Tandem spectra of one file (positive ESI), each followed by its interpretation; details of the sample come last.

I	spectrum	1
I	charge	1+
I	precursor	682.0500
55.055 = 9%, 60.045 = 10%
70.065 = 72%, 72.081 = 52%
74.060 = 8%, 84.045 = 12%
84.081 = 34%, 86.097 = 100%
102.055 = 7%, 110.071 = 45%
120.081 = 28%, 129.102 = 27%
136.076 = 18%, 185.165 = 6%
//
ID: Low-mass fragments fit 136.076 C8H10NO+, 129.102 C6H13N2O+, 120.081 C8H10N+, 110.071 C5H8N3+, 102.055 C4H8NO2+, 86.097 C5H12N+, 84.081 C5H10N+, 84.045 C4H6NO+, 74.060 C3H8NO+, 72.081 C4H10N+, 70.065 C4H8N+, 60.045 C2H6NO+, 55.055 C4H7+. Commonly read as 136.076 (tyrosine immonium), 120.081 (phenylalanine immonium), 110.071 (histidine immonium), though other structures fit. Eluted at 4.4 min.

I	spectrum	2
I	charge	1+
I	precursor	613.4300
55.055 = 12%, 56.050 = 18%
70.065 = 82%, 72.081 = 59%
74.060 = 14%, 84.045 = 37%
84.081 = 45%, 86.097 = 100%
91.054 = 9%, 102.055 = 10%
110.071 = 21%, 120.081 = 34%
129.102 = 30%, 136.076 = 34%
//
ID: Low-mass fragments fit 136.076 C8H10NO+, 129.102 C6H13N2O+, 120.081 C8H10N+, 110.071 C5H8N3+, 102.055 C4H8NO2+, 91.054 C7H7+, 86.097 C5H12N+, 84.081 C5H10N+, 84.045 C4H6NO+, 74.060 C3H8NO+, 72.081 C4H10N+, 70.065 C4H8N+, 56.050 C3H6N+. Commonly read as 136.076 (tyrosine immonium), 120.081 (phenylalanine immonium), 110.071 (histidine immonium), though other structures fit. Eluted at 4.4 min.

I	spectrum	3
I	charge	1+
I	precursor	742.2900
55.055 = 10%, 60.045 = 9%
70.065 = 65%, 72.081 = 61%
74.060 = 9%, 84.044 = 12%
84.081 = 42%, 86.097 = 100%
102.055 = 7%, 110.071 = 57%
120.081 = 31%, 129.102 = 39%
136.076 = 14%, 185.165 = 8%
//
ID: Low-mass fragments fit 136.076 C8H10NO+, 129.102 C6H13N2O+, 120.081 C8H10N+, 110.071 C5H8N3+, 102.055 C4H8NO2+, 86.097 C5H12N+, 84.081 C5H10N+, 84.044 C4H6NO+, 74.060 C3H8NO+, 72.081 C4H10N+, 70.065 C4H8N+, 60.045 C2H6NO+, 55.055 C4H7+. Commonly read as 120.081 (phenylalanine immonium), 110.071 (histidine immonium), 86.097 (leucine or isoleucine immonium), though other structures fit. Eluted at 4.4 min.

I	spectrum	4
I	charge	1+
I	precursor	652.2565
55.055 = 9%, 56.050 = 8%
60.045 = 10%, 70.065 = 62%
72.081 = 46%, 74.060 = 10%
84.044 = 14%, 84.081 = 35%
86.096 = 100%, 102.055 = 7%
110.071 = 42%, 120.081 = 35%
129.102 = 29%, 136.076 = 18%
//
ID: Candidate ion formulas, none certain: C26H42N3O16+ (98% of fragment height). Low-mass fragments fit 136.076 C8H10NO+, 129.102 C6H13N2O+, 120.081 C8H10N+, 110.071 C5H8N3+, 102.055 C4H8NO2+, 86.096 C5H12N+, 84.081 C5H10N+, 84.044 C4H6NO+, 74.060 C3H8NO+, 72.081 C4H10N+, 70.065 C4H8N+, 60.045 C2H6NO+, 56.050 C3H6N+, 55.055 C4H7+. Commonly read as 136.076 (tyrosine immonium), 120.081 (phenylalanine immonium), 110.071 (histidine immonium), though other structures fit. Eluted at 4.4 min.

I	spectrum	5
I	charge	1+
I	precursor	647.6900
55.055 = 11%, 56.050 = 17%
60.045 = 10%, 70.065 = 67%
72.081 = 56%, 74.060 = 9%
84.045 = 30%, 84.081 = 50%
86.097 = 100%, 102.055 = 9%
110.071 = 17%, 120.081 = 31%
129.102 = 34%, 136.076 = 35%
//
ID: Low-mass fragments fit 136.076 C8H10NO+, 129.102 C6H13N2O+, 120.081 C8H10N+, 110.071 C5H8N3+, 102.055 C4H8NO2+, 86.097 C5H12N+, 84.081 C5H10N+, 84.045 C4H6NO+, 74.060 C3H8NO+, 72.081 C4H10N+, 70.065 C4H8N+, 60.045 C2H6NO+, 56.050 C3H6N+, 55.055 C4H7+. Commonly read as 136.076 (tyrosine immonium), 120.081 (phenylalanine immonium), 110.071 (histidine immonium), though other structures fit. Eluted at 4.4 min.

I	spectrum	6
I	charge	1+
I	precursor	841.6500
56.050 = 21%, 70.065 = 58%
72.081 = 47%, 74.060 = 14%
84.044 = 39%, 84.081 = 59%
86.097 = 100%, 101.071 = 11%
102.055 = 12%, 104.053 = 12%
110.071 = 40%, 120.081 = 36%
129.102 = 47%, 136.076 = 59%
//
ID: Low-mass fragments fit 136.076 C8H10NO+, 129.102 C6H13N2O+, 120.081 C8H10N+, 110.071 C5H8N3+, 102.055 C4H8NO2+, 101.071 C4H9N2O+, 86.097 C5H12N+, 84.081 C5H10N+, 84.044 C4H6NO+, 74.060 C3H8NO+, 72.081 C4H10N+, 70.065 C4H8N+, 56.050 C3H6N+. Commonly read as 136.076 (tyrosine immonium), 120.081 (phenylalanine immonium), 110.071 (histidine immonium), though other structures fit. Eluted at 4.5 min.

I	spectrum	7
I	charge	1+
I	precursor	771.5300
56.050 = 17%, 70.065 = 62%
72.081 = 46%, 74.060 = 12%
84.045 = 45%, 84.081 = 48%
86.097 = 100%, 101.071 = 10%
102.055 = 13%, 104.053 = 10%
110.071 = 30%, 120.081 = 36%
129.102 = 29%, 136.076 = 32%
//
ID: Low-mass fragments fit 136.076 C8H10NO+, 129.102 C6H13N2O+, 120.081 C8H10N+, 110.071 C5H8N3+, 102.055 C4H8NO2+, 101.071 C4H9N2O+, 86.097 C5H12N+, 84.081 C5H10N+, 84.045 C4H6NO+, 74.060 C3H8NO+, 72.081 C4H10N+, 70.065 C4H8N+, 56.050 C3H6N+. Commonly read as 136.076 (tyrosine immonium), 120.081 (phenylalanine immonium), 110.071 (histidine immonium), though other structures fit. Eluted at 4.5 min.

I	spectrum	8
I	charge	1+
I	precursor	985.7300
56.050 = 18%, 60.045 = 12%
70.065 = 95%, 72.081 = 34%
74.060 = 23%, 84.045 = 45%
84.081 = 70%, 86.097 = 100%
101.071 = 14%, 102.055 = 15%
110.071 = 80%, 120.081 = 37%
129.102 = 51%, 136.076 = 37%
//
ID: Low-mass fragments fit 136.076 C8H10NO+, 129.102 C6H13N2O+, 120.081 C8H10N+, 110.071 C5H8N3+, 102.055 C4H8NO2+, 101.071 C4H9N2O+, 86.097 C5H12N+, 84.081 C5H10N+, 84.045 C4H6NO+, 74.060 C3H8NO+, 72.081 C4H10N+, 70.065 C4H8N+, 60.045 C2H6NO+, 56.050 C3H6N+. Commonly read as 136.076 (tyrosine immonium), 120.081 (phenylalanine immonium), 110.071 (histidine immonium), though other structures fit. Eluted at 4.5 min.

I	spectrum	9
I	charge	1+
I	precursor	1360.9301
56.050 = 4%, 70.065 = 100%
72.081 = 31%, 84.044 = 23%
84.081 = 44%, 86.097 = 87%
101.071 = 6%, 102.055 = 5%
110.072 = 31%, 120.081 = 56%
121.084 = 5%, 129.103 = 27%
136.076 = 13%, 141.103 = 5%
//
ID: Low-mass fragments fit 136.076 C8H10NO+, 129.103 C6H13N2O+, 120.081 C8H10N+, 110.072 C5H8N3+, 102.055 C4H8NO2+, 101.071 C4H9N2O+, 86.097 C5H12N+, 84.081 C5H10N+, 84.044 C4H6NO+, 72.081 C4H10N+, 70.065 C4H8N+. Commonly read as 120.081 (phenylalanine immonium), 110.072 (histidine immonium), 86.097 (leucine or isoleucine immonium), though other structures fit. Eluted at 4.6 min.

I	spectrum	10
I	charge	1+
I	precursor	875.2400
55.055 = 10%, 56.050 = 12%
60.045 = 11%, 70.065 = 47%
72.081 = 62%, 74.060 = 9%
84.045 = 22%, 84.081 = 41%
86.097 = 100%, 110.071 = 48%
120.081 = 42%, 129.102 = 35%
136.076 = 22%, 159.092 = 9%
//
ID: Low-mass fragments fit 159.092 C10H11N2+, 136.076 C8H10NO+, 129.102 C6H13N2O+, 120.081 C8H10N+, 110.071 C5H8N3+, 86.097 C5H12N+, 84.081 C5H10N+, 84.045 C4H6NO+, 74.060 C3H8NO+, 72.081 C4H10N+, 70.065 C4H8N+, 60.045 C2H6NO+, 56.050 C3H6N+, 55.055 C4H7+. Commonly read as 136.076 (tyrosine immonium), 120.081 (phenylalanine immonium), 110.071 (histidine immonium), though other structures fit. Eluted at 4.6 min.

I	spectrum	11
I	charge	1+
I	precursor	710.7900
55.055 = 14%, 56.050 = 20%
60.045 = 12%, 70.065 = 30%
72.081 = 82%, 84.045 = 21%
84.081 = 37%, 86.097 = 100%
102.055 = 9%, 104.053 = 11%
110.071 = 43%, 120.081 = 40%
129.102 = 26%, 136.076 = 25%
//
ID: Low-mass fragments fit 136.076 C8H10NO+, 129.102 C6H13N2O+, 120.081 C8H10N+, 110.071 C5H8N3+, 102.055 C4H8NO2+, 86.097 C5H12N+, 84.081 C5H10N+, 84.045 C4H6NO+, 72.081 C4H10N+, 70.065 C4H8N+, 60.045 C2H6NO+, 56.050 C3H6N+, 55.055 C4H7+. Commonly read as 136.076 (tyrosine immonium), 120.081 (phenylalanine immonium), 110.071 (histidine immonium), though other structures fit. Eluted at 4.6 min.

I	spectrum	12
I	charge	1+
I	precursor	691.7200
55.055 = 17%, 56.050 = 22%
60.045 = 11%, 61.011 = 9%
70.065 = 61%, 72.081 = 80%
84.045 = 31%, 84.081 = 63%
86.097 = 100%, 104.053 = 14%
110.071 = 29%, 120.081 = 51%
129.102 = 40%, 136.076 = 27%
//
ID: Low-mass fragments fit 136.076 C8H10NO+, 129.102 C6H13N2O+, 120.081 C8H10N+, 110.071 C5H8N3+, 86.097 C5H12N+, 84.081 C5H10N+, 84.045 C4H6NO+, 72.081 C4H10N+, 70.065 C4H8N+, 60.045 C2H6NO+, 56.050 C3H6N+, 55.055 C4H7+. Commonly read as 136.076 (tyrosine immonium), 120.081 (phenylalanine immonium), 110.071 (histidine immonium), though other structures fit. Eluted at 4.7 min.

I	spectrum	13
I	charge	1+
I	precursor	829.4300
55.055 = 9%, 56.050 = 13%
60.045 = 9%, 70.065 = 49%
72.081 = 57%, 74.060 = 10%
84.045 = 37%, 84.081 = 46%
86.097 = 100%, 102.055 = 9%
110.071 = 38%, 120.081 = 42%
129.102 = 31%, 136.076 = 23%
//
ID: Low-mass fragments fit 136.076 C8H10NO+, 129.102 C6H13N2O+, 120.081 C8H10N+, 110.071 C5H8N3+, 102.055 C4H8NO2+, 86.097 C5H12N+, 84.081 C5H10N+, 84.045 C4H6NO+, 74.060 C3H8NO+, 72.081 C4H10N+, 70.065 C4H8N+, 60.045 C2H6NO+, 56.050 C3H6N+, 55.055 C4H7+. Commonly read as 136.076 (tyrosine immonium), 120.081 (phenylalanine immonium), 110.071 (histidine immonium), though other structures fit. Eluted at 4.7 min.

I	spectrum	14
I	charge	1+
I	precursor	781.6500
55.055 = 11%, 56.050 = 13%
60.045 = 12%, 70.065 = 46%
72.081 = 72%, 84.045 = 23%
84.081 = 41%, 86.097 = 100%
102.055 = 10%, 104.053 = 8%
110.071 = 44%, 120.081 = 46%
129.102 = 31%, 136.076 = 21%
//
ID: Low-mass fragments fit 136.076 C8H10NO+, 129.102 C6H13N2O+, 120.081 C8H10N+, 110.071 C5H8N3+, 102.055 C4H8NO2+, 86.097 C5H12N+, 84.081 C5H10N+, 84.045 C4H6NO+, 72.081 C4H10N+, 70.065 C4H8N+, 60.045 C2H6NO+, 56.050 C3H6N+, 55.055 C4H7+. Commonly read as 136.076 (tyrosine immonium), 120.081 (phenylalanine immonium), 110.071 (histidine immonium), though other structures fit. Eluted at 4.7 min.

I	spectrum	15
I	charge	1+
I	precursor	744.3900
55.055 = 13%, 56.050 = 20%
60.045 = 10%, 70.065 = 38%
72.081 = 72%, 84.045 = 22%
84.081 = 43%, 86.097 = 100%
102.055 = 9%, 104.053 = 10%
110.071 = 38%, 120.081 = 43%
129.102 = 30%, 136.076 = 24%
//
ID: Candidate ion formulas, none certain: C27H62N5O16S+ (100% of fragment height). Low-mass fragments fit 136.076 C8H10NO+, 129.102 C6H13N2O+, 120.081 C8H10N+, 110.071 C5H8N3+, 102.055 C4H8NO2+, 86.097 C5H12N+, 84.081 C5H10N+, 84.045 C4H6NO+, 72.081 C4H10N+, 70.065 C4H8N+, 60.045 C2H6NO+, 56.050 C3H6N+, 55.055 C4H7+. Commonly read as 136.076 (tyrosine immonium), 120.081 (phenylalanine immonium), 110.071 (histidine immonium), though other structures fit. Eluted at 4.7 min.

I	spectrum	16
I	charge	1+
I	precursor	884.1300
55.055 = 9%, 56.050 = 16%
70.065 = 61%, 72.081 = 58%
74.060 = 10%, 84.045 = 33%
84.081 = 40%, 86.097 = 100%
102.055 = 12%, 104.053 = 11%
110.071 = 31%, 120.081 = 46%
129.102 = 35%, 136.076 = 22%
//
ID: Low-mass fragments fit 136.076 C8H10NO+, 129.102 C6H13N2O+, 120.081 C8H10N+, 110.071 C5H8N3+, 102.055 C4H8NO2+, 86.097 C5H12N+, 84.081 C5H10N+, 84.045 C4H6NO+, 74.060 C3H8NO+, 72.081 C4H10N+, 70.065 C4H8N+, 56.050 C3H6N+, 55.055 C4H7+. Commonly read as 136.076 (tyrosine immonium), 120.081 (phenylalanine immonium), 110.071 (histidine immonium), though other structures fit. Eluted at 4.8 min.

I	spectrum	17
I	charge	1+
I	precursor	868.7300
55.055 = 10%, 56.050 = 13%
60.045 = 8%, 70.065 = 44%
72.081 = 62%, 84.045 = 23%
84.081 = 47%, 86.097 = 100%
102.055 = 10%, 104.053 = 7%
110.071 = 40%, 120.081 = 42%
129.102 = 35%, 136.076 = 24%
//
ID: Low-mass fragments fit 136.076 C8H10NO+, 129.102 C6H13N2O+, 120.081 C8H10N+, 110.071 C5H8N3+, 102.055 C4H8NO2+, 86.097 C5H12N+, 84.081 C5H10N+, 84.045 C4H6NO+, 72.081 C4H10N+, 70.065 C4H8N+, 60.045 C2H6NO+, 56.050 C3H6N+, 55.055 C4H7+. Commonly read as 136.076 (tyrosine immonium), 120.081 (phenylalanine immonium), 110.071 (histidine immonium), though other structures fit. Eluted at 4.9 min.

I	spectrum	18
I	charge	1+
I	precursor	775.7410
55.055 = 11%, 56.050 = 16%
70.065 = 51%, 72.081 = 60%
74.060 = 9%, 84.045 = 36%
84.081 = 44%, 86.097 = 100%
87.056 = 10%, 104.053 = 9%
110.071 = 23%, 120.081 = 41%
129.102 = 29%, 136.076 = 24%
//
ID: Low-mass fragments fit 136.076 C8H10NO+, 129.102 C6H13N2O+, 120.081 C8H10N+, 110.071 C5H8N3+, 87.056 C3H7N2O+, 86.097 C5H12N+, 84.081 C5H10N+, 84.045 C4H6NO+, 74.060 C3H8NO+, 72.081 C4H10N+, 70.065 C4H8N+, 56.050 C3H6N+, 55.055 C4H7+. Commonly read as 136.076 (tyrosine immonium), 120.081 (phenylalanine immonium), 110.071 (histidine immonium), though other structures fit. Eluted at 5.1 min.

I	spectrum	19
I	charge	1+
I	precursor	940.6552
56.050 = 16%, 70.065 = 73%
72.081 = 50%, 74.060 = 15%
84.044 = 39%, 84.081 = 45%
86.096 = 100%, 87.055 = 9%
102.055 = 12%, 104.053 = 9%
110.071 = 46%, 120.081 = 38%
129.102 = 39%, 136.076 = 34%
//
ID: Low-mass fragments fit 136.076 C8H10NO+, 129.102 C6H13N2O+, 120.081 C8H10N+, 110.071 C5H8N3+, 102.055 C4H8NO2+, 87.055 C3H7N2O+, 86.096 C5H12N+, 84.081 C5H10N+, 84.044 C4H6NO+, 74.060 C3H8NO+, 72.081 C4H10N+, 70.065 C4H8N+, 56.050 C3H6N+. Commonly read as 136.076 (tyrosine immonium), 120.081 (phenylalanine immonium), 110.071 (histidine immonium), though other structures fit. Eluted at 5.2 min.

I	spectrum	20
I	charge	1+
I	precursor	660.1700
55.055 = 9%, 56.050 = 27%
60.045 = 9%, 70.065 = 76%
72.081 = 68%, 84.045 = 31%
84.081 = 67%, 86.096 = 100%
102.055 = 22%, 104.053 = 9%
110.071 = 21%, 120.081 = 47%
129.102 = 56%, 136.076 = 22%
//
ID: Low-mass fragments fit 136.076 C8H10NO+, 129.102 C6H13N2O+, 120.081 C8H10N+, 110.071 C5H8N3+, 102.055 C4H8NO2+, 86.096 C5H12N+, 84.081 C5H10N+, 84.045 C4H6NO+, 72.081 C4H10N+, 70.065 C4H8N+, 60.045 C2H6NO+, 56.050 C3H6N+, 55.055 C4H7+. Commonly read as 136.076 (tyrosine immonium), 120.081 (phenylalanine immonium), 110.071 (histidine immonium), though other structures fit. Eluted at 5.2 min.

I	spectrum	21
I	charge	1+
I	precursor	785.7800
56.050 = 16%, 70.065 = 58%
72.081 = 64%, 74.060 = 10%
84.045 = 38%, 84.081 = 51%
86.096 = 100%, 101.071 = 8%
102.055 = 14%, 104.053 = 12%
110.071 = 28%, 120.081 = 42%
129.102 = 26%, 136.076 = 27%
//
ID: Low-mass fragments fit 136.076 C8H10NO+, 129.102 C6H13N2O+, 120.081 C8H10N+, 110.071 C5H8N3+, 102.055 C4H8NO2+, 101.071 C4H9N2O+, 86.096 C5H12N+, 84.081 C5H10N+, 84.045 C4H6NO+, 74.060 C3H8NO+, 72.081 C4H10N+, 70.065 C4H8N+, 56.050 C3H6N+. Commonly read as 136.076 (tyrosine immonium), 120.081 (phenylalanine immonium), 110.071 (histidine immonium), though other structures fit. Eluted at 5.2 min.

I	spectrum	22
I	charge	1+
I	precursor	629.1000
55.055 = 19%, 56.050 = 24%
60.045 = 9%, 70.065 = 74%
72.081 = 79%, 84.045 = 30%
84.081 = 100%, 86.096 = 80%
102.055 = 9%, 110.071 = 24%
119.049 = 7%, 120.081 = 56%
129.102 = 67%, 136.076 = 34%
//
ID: Low-mass fragments fit 136.076 C8H10NO+, 129.102 C6H13N2O+, 120.081 C8H10N+, 110.071 C5H8N3+, 102.055 C4H8NO2+, 86.096 C5H12N+, 84.081 C5H10N+, 84.045 C4H6NO+, 72.081 C4H10N+, 70.065 C4H8N+, 60.045 C2H6NO+, 55.055 C4H7+. Commonly read as 136.076 (tyrosine immonium), 120.081 (phenylalanine immonium), 110.071 (histidine immonium), though other structures fit. Eluted at 5.2 min.

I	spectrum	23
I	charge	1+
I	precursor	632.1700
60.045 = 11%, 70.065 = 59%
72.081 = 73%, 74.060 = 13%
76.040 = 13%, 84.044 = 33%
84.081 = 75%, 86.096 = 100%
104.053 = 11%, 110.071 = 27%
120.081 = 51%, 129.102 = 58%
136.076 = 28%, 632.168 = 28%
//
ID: Low-mass fragments fit 136.076 C8H10NO+, 129.102 C6H13N2O+, 120.081 C8H10N+, 110.071 C5H8N3+, 86.096 C5H12N+, 84.081 C5H10N+, 84.044 C4H6NO+, 76.040 C2H6NO2+, 74.060 C3H8NO+, 72.081 C4H10N+, 70.065 C4H8N+, 60.045 C2H6NO+. Commonly read as 136.076 (tyrosine immonium), 120.081 (phenylalanine immonium), 110.071 (histidine immonium), though other structures fit. Eluted at 5.3 min.

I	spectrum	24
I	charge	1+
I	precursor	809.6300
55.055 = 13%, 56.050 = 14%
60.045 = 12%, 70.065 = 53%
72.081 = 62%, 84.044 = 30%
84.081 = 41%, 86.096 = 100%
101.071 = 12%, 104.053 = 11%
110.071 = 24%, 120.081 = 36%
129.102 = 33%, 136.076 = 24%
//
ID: Low-mass fragments fit 136.076 C8H10NO+, 129.102 C6H13N2O+, 120.081 C8H10N+, 110.071 C5H8N3+, 101.071 C4H9N2O+, 86.096 C5H12N+, 84.081 C5H10N+, 84.044 C4H6NO+, 72.081 C4H10N+, 70.065 C4H8N+, 60.045 C2H6NO+, 56.050 C3H6N+, 55.055 C4H7+. Commonly read as 136.076 (tyrosine immonium), 120.081 (phenylalanine immonium), 110.071 (histidine immonium), though other structures fit. Eluted at 5.3 min.

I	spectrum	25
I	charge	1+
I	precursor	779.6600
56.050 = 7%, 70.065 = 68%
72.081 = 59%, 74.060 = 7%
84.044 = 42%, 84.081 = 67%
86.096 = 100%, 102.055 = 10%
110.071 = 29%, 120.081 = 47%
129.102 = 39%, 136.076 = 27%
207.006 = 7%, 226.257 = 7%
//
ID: Low-mass fragments fit 136.076 C8H10NO+, 129.102 C6H13N2O+, 120.081 C8H10N+, 110.071 C5H8N3+, 102.055 C4H8NO2+, 86.096 C5H12N+, 84.081 C5H10N+, 84.044 C4H6NO+, 74.060 C3H8NO+, 72.081 C4H10N+, 70.065 C4H8N+, 56.050 C3H6N+. Commonly read as 136.076 (tyrosine immonium), 120.081 (phenylalanine immonium), 110.071 (histidine immonium), though other structures fit. Eluted at 5.6 min.

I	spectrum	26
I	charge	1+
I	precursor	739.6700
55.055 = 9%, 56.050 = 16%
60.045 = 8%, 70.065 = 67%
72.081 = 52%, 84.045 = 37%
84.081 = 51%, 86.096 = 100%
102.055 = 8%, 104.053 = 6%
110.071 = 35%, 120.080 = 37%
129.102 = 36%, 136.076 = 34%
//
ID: Candidate ion formulas, none certain: C48H87N2O3+ (83% of fragment height). The first would be C48H86N2O3 as [M+H]+. Assuming C48H87N2O3+: fragments: 136.076 C8H10NO+, 129.102 C6H13N2O+, 120.080 C8H10N+, 102.055 C4H8NO2+, 86.096 C5H12N+, 84.081 C5H10N+, 84.045 C4H6NO+, 72.081 C4H10N+, 70.065 C4H8N+, 60.045 C2H6NO+, 56.050 C3H6N+, 55.055 C4H7+. Eluted at 5.7 min.

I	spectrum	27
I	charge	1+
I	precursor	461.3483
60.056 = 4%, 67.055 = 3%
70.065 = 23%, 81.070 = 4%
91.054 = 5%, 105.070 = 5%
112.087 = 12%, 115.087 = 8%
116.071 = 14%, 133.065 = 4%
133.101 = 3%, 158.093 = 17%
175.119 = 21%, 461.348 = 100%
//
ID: Likely formula C26H44N4O3 ([M+H]+, ion C26H45N4O3+). Likely class: Carboxylic acids and derivatives. Confidence 0.98. Eluted at 5.9 min.
Peaks:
- 461.348 precursor
- 175.119 C6H15N4O2+
- 158.093 C6H12N3O2+
- 133.101 C10H13+
- 133.065 C9H9O+
- 116.071 C5H10NO2+
- 115.087 C5H11N2O+
- 112.087 C5H10N3+
- 105.070 C8H9+
- 91.054 C7H7+
- 81.070 C6H9+
- 70.065 C4H8N+
- 67.055 C5H7+

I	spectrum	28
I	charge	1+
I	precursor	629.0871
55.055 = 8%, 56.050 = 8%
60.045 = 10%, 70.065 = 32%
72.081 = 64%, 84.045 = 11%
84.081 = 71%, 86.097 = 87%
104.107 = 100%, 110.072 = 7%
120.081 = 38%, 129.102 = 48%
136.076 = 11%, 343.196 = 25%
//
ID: Low-mass fragments fit 136.076 C8H10NO+, 129.102 C6H13N2O+, 120.081 C8H10N+, 110.072 C5H8N3+, 104.107 C5H14NO+, 86.097 C5H12N+, 84.081 C5H10N+, 84.045 C4H6NO+, 72.081 C4H10N+, 70.065 C4H8N+, 60.045 C2H6NO+, 56.050 C3H6N+, 55.055 C4H7+. Commonly read as 120.081 (phenylalanine immonium), 104.107 (choline), 86.097 (leucine or isoleucine immonium), though other structures fit. Eluted at 5.9 min.

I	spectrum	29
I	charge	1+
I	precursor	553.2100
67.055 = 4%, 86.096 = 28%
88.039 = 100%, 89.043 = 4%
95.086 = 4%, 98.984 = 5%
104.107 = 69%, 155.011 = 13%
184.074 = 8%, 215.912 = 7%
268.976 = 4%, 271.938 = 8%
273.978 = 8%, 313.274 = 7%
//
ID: Low-mass fragments fit 104.107 C5H14NO+, 88.039 C3H6NO2+, 86.096 C5H12N+. Commonly read as 104.107 (choline), though other structures fit. Eluted at 6.2 min.

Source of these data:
Source: Mus musculus
Mass spectrometer: Q Exactive
Preparation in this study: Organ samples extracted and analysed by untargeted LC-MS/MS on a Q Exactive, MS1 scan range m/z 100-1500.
Material: spleen
Sex: female
Project: ABX 3D Mouse Plates 22-28
Tags: 3DMouse
